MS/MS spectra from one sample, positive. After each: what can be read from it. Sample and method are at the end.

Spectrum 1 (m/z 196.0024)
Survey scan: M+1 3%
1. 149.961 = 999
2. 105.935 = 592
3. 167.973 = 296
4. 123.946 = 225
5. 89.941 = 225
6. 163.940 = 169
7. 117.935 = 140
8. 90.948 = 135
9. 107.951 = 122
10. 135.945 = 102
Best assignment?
Reads as inorganic or metal-containing ion. Elutes at 1509 s. Energy setting: 30.

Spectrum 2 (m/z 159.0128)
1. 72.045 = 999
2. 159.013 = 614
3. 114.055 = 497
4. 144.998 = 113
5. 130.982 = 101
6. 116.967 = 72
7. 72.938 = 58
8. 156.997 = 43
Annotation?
Reads as inorganic or metal-containing ion. A better scan would help confirm this. Elutes at 1513 s. Energy setting: 30.

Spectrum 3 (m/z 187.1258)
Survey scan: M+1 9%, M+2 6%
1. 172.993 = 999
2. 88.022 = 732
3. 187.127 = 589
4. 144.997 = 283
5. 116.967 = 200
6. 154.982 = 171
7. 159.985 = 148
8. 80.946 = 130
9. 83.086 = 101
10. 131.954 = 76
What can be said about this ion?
Ion C9H19N2S+, likely [M+H]+ of C9H18N2S; structure open. Much of the strong signal is not assigned to this ion. Elutes at 1507 s. Energy setting: 30.

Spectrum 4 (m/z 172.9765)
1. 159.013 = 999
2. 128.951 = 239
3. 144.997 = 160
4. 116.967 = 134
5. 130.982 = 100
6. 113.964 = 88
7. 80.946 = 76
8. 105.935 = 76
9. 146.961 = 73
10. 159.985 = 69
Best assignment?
Reads as inorganic or metal-containing ion. Elutes at 1506 s. Energy setting: 30.

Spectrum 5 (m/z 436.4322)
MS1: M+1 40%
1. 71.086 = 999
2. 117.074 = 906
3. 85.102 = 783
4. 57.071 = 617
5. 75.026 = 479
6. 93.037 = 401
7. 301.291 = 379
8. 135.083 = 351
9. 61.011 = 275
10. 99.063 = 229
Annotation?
Fragments with one fitting formula: 85.102 C6H13+. Elutes at 1514 s. Energy setting: 30.

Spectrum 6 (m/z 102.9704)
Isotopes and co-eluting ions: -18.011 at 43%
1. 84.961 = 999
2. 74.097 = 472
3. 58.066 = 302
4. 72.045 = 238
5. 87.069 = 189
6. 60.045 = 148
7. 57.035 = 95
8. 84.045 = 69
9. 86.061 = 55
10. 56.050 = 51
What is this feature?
Mass differences fit H2O to 84.961. Elutes at 1511 s. Energy setting: 30.

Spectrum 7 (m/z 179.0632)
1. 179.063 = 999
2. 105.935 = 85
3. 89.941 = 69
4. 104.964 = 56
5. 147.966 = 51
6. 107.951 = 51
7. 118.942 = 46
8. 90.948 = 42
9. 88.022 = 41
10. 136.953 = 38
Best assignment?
Reads as inorganic or metal-containing ion. Elutes at 1509 s. Energy setting: 30.

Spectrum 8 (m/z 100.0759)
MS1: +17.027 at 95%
1. 100.076 = 999 precursor
2. 83.086 = 164
3. 55.055 = 92 C4H7+ loss of CH3NO
4. 72.045 = 35 C3H6NO+ loss of C2H4
5. 58.029 = 35 C2H4NO+ loss of C3H6
6. 69.034 = 22 C4H5O+ loss of CH5N
7. 56.050 = 22 C3H6N+ loss of C2H4O
8. 59.050 = 17 C3H7O+ loss of C2H3N
9. 71.050 = 15 C4H7O+ loss of CH3N
10. 81.047 = 14
Which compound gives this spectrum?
Best ion formula, uncertain: C5H10NO+. Elutes at 1513 s. Energy setting: 30.

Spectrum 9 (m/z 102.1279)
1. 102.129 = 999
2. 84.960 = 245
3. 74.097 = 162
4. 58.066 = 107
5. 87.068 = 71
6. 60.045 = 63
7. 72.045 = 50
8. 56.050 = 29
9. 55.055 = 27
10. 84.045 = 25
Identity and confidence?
Best ion formula, uncertain: C6H16N+. Elutes at 1507 s. Energy setting: 30.

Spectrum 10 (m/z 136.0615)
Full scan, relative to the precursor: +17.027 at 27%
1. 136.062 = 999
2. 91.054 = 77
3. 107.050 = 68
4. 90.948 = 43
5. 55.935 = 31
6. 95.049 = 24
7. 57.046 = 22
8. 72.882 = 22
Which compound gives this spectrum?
Best ion formula, uncertain: C5H6N5+. Possibly formed in the source. Elutes at 1509 s. Energy setting: 30.

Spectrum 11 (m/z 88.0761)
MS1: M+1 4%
1. 88.076 = 999 precursor
2. 70.066 = 253 C4H8N+ loss of H2O
3. 72.999 = 26
4. 56.050 = 12 C3H6N+ loss of CH4O
Identity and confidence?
Composition C4H10NO+; not identified further. Elutes at 1511 s. Energy setting: 30.
Ranked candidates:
Diethanolamine, OCCNCCO as [M+H-H2O]+ 28%
1,2-dimethylaziridin-2-ol, CN1CC1(C)O as [M+H]+ 5%
2-(1-Aziridinyl)ethanol, OCCN1CC1 as [M+H]+ 4%
something else 63%

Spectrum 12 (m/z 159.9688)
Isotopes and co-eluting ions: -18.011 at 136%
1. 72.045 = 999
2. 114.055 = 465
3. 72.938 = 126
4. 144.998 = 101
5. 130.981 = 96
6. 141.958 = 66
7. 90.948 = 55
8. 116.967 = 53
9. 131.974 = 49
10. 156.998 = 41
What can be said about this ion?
Reads as inorganic or metal-containing ion. A better scan would help confirm this. Elutes at 1512 s. Energy setting: 30.

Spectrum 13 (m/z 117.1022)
1. 72.045 = 999 C3H6NO+ loss of C2H7N
2. 84.960 = 498
3. 70.066 = 319 C4H8N+ loss of CH5NO
4. 88.076 = 283 C4H10NO+ loss of CH3N
5. 56.050 = 92 C3H6N+ loss of C2H7NO
6. 84.045 = 87
7. 102.971 = 74
8. 71.069 = 56
9. 112.886 = 53
10. 117.103 = 49 precursor
What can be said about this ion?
Ion C5H13N2O+, likely [M+H]+ of C5H12N2O; structure open. The spectrum may be mixed. Elutes at 1512 s. Energy setting: 30.
Ranked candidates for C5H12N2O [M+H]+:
Tetramethylurea, CN(C)C(=O)N(C)C 56%
something else 44%

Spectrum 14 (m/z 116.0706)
1. 70.066 = 999 C4H8N+ loss of CH2O2
2. 88.076 = 913 C4H10NO+ loss of CO
3. 116.071 = 738 precursor
4. 72.045 = 588 C3H6NO+ loss of C2H4O
5. 84.045 = 372 C4H6NO+ loss of CH4O
6. 84.960 = 358
7. 71.050 = 145 C4H7O+ loss of CH3NO
8. 56.050 = 139 C3H6N+ loss of C2H4O2
9. 99.044 = 52 C5H7O2+ loss of NH3
10. 69.071 = 51
Which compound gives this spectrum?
Ion C5H10NO2+, likely [M+H]+ of C5H9NO2; structure open. Elutes at 1511 s. Energy setting: 30.

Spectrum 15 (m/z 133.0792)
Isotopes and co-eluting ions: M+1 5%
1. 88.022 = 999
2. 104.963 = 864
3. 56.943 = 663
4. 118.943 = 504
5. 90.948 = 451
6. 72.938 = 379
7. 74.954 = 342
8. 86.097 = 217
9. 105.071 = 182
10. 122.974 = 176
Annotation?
Best ion formula, uncertain: C5H13N2S+. Much of the strong signal is not assigned to this ion. Elutes at 1506 s. Energy setting: 30.

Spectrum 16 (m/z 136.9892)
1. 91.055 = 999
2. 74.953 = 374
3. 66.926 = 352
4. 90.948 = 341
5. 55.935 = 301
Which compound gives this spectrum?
Reads as inorganic or metal-containing ion. Elutes at 1508 s. Energy setting: 30.

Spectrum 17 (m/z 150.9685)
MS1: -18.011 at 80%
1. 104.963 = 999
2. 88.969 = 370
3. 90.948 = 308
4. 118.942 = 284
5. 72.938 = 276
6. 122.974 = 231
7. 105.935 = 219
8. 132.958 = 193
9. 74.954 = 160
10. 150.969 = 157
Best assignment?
Reads as inorganic or metal-containing ion. Elutes at 1506 s. Energy setting: 30.

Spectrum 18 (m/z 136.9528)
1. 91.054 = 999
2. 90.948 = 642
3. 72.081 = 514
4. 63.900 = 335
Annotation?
Reads as iron adduct ion (FeCH5O4+). A better scan would help confirm this. Elutes at 1506 s. Energy setting: 30.

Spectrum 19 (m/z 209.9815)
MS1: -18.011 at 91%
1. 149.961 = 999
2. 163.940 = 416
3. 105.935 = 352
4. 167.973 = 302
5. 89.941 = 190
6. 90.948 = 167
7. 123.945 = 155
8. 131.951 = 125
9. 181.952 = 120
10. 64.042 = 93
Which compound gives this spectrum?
Reads as inorganic or metal-containing ion. Elutes at 1515 s. Energy setting: 30.

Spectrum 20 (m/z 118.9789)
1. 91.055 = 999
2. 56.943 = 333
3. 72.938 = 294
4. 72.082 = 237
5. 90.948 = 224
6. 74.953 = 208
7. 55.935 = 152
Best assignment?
Reads as inorganic or metal-containing ion. The spectrum may be mixed. Elutes at 1514 s. Energy setting: 30.

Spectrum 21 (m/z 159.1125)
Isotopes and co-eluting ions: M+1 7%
1. 72.045 = 999 C3H6NO+ loss of C4H9NO
2. 114.055 = 482 C5H8NO2+ loss of C2H7N
3. 144.998 = 118
4. 130.982 = 103
5. 72.938 = 76
6. 116.967 = 52
7. 141.959 = 50
8. 131.974 = 41
9. 156.997 = 41
What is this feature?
Tentatively N,N-dimethylmorpholine-4-carboxamide, CN(C)C(=O)N1CCOCC1 or a related isomer (C7H14N2O2, [M+H]+). Elutes at 1506 s. Energy setting: 30.
Ranked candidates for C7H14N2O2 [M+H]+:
N,N-dimethylmorpholine-4-carboxamide, CN(C)C(=O)N1CCOCC1 48%
something else 52%

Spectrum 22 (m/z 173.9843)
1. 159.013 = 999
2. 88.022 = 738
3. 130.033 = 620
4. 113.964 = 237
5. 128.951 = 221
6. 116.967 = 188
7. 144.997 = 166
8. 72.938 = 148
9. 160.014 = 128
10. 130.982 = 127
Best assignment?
Reads as inorganic or metal-containing ion. A better scan would help confirm this. Elutes at 1507 s. Energy setting: 30.

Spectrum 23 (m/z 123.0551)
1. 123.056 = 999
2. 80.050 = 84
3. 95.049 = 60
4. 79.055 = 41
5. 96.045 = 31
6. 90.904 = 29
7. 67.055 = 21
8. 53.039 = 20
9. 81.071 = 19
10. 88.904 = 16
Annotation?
[M+H]+ of C6H6N2O; best candidate, uncertain: Nicotinamide, NC(=O)c1cccnc1. Elutes at 1514 s. Energy setting: 30.

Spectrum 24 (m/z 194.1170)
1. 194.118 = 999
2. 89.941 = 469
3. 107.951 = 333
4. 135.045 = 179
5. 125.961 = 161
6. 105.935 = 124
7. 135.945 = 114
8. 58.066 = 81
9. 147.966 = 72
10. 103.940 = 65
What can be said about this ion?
Best ion formula, uncertain: C11H16NO2+. Much of the strong signal is not assigned to this ion. The spectrum may be mixed. Elutes at 1511 s. Energy setting: 30.

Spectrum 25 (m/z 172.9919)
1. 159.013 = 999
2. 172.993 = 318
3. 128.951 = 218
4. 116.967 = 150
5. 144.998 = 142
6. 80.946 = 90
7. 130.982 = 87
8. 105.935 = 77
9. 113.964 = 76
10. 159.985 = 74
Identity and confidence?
Reads as inorganic or metal-containing ion. Elutes at 1515 s. Energy setting: 30.

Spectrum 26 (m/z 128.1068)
1. 82.066 = 999 C5H8N+ loss of C2H6O
2. 83.086 = 882 C6H11+ loss of CH3NO
3. 100.076 = 462 C5H10NO+ loss of C2H4
4. 55.055 = 402 C4H7+ loss of C3H7NO
5. 84.045 = 266 C4H6NO+ loss of C3H8
Which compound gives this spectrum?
Ion C7H14NO+, likely [M+H]+ of C7H13NO; structure open. Elutes at 1510 s. Energy setting: 30.
Ranked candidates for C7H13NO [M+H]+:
Cyclohexanecarboxamide, NC(=O)C1CCCCC1 22%
N-Cyclohexylformamide, O=CNC1CCCCC1 4%
something else 74%

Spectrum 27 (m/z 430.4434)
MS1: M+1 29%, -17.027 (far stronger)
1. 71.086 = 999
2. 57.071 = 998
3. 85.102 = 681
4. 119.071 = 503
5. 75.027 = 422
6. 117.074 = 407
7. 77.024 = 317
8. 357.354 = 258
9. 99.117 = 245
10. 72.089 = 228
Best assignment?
Fragments with one fitting formula: 119.071 C5H11O3+, 99.117 C7H15+, 85.102 C6H13+, 77.024 C2H5O3+. Elutes at 1510 s. Energy setting: 30.

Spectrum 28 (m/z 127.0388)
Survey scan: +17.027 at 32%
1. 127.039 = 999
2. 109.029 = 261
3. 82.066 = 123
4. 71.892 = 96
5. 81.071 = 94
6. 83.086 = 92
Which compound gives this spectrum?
Best ion formula, uncertain: C6H7O3+. Elutes at 1512 s. Energy setting: 30.

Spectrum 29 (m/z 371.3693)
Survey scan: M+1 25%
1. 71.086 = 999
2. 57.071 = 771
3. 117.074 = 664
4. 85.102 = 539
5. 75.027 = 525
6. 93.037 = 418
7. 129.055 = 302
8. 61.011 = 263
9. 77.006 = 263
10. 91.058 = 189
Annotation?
Fragments with one fitting formula: 129.055 C6H9O3+, 85.102 C6H13+, 71.086 C5H11+. Elutes at 1512 s. Energy setting: 30.

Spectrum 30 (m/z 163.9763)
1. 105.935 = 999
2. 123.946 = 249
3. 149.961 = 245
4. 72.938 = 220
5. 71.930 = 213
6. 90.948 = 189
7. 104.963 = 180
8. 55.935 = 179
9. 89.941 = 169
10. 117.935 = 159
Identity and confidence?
Reads as inorganic or metal-containing ion. Elutes at 1514 s. Energy setting: 30.

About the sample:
Organism: Homo sapiens
Mass spectrometer: Agilent 6545 QTOF
Genotype: control (empty vector)
Strain: MDA-MB-231
Material: breast cancer cells
Extract: 80% methanol
Sample: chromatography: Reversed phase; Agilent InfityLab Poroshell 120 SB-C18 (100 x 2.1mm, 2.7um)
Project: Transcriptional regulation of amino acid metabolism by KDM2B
